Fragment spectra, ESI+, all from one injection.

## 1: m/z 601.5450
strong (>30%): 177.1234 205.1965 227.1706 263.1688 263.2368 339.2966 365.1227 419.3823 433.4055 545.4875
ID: Not annotated. It comes off at 7.0 min.

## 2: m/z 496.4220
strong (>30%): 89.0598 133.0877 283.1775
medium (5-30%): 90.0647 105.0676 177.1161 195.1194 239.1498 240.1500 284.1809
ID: Ion formula probably C26H58NO7+. The call may need more than this one scan. It comes off at 7.1 min.

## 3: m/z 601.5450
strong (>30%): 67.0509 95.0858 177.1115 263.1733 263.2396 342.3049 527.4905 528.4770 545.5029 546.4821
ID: Not annotated. It comes off at 7.0 min.

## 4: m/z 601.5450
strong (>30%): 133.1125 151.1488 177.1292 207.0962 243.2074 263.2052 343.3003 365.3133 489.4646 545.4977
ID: No annotation. It comes off at 7.0 min.

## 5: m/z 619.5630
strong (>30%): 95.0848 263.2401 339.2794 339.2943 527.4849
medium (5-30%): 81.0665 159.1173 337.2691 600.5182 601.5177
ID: No annotation. It comes off at 7.0 min.

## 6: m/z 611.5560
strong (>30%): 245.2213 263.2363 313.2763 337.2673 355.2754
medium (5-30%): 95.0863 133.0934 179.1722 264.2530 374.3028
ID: No confident match or formula. It comes off at 7.1 min.

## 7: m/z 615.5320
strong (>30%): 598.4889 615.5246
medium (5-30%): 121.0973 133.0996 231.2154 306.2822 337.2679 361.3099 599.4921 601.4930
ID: No confident match or formula. It comes off at 7.1 min.

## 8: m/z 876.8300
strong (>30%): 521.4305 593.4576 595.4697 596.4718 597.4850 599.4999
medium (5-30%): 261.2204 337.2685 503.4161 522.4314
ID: Unassigned. It comes off at 7.1 min.

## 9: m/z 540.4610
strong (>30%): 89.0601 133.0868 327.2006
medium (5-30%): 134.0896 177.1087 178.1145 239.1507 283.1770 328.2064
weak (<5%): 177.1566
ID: No annotation. It comes off at 7.1 min.

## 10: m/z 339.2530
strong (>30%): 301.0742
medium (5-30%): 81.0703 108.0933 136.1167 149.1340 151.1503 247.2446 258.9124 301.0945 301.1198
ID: Ion formula C20H35O4+; adduct and structure open. A better scan would help confirm this. It comes off at 6.9 min.

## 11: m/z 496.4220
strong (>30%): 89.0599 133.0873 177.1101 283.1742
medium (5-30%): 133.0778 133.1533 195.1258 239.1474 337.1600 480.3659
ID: Ion formula probably C26H58NO7+. The call may need more than this one scan. It comes off at 7.1 min.

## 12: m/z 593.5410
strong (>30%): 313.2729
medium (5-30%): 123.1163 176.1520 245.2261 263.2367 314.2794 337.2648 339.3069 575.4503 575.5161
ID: Unassigned. It comes off at 7.0 min.

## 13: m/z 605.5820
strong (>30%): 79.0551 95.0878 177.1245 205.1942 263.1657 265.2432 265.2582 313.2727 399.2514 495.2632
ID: No annotation. It comes off at 6.9 min.

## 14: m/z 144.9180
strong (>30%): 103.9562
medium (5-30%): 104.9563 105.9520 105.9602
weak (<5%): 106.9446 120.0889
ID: Reads as inorganic or metal-containing ion. It comes off at 7.0 min.

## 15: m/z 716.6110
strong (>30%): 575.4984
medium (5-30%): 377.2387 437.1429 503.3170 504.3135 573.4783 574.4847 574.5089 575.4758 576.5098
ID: No annotation. It comes off at 7.0 min.

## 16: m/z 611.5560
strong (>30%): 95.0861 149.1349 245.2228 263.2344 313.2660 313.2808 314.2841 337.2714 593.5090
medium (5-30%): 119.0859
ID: Unknown. It comes off at 7.1 min.

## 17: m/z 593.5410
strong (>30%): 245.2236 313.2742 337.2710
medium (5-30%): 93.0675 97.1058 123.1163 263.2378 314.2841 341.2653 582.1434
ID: No confident match or formula. It comes off at 7.0 min.

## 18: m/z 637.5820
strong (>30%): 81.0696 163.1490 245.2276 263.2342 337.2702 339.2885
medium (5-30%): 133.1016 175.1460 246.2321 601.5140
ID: Not annotated. It comes off at 7.1 min.

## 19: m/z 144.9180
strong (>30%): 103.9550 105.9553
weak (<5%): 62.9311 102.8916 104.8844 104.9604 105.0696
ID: Reads as inorganic or metal-containing ion. It comes off at 7.0 min.

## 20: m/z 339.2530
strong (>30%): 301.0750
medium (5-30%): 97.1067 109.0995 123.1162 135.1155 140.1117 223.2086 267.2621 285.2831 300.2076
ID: Ion formula C20H35O4+; adduct and structure open. A better scan would help confirm this. It comes off at 6.9 min.

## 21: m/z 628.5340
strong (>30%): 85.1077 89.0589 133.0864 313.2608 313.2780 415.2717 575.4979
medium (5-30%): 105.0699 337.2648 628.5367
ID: Not annotated. It comes off at 7.1 min.

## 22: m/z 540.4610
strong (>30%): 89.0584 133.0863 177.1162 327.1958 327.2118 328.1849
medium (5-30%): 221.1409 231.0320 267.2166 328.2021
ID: No annotation. It comes off at 7.1 min.

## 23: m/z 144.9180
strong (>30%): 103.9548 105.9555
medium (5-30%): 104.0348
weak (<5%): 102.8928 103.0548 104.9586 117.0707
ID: Reads as inorganic or metal-containing ion. It comes off at 7.0 min.

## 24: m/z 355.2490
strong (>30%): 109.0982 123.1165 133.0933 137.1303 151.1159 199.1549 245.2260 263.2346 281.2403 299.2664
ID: Ion formula probably C20H35O5+. A better scan would help confirm this. It comes off at 7.0 min.

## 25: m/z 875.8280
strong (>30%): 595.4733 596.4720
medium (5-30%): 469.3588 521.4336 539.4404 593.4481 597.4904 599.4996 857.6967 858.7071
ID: No confident match or formula. It comes off at 7.0 min.

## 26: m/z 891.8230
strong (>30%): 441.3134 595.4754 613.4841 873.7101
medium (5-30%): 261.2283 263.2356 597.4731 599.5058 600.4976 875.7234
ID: Unassigned. It comes off at 7.0 min.

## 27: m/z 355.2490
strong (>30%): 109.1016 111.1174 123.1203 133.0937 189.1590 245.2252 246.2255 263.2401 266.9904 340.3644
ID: Ion formula probably C20H35O5+. A better scan would help confirm this. It comes off at 7.0 min.

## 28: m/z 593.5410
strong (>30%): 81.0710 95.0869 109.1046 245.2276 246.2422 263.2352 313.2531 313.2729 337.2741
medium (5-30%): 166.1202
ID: Unassigned. It comes off at 7.0 min.

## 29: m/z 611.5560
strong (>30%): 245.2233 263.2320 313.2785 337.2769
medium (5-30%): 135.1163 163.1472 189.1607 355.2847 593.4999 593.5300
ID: Unassigned. It comes off at 7.1 min.

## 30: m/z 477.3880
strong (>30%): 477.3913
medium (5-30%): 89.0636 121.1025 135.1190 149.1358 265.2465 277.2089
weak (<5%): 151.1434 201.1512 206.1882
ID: Not annotated. It comes off at 7.1 min.

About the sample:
Organism listed for the study: Lecanicillium psalliotae
Acquired on: Xevo TQ MS
Sample: strain: H35
Dataset: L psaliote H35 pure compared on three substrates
Tags: Hyperparasite fungi
Repository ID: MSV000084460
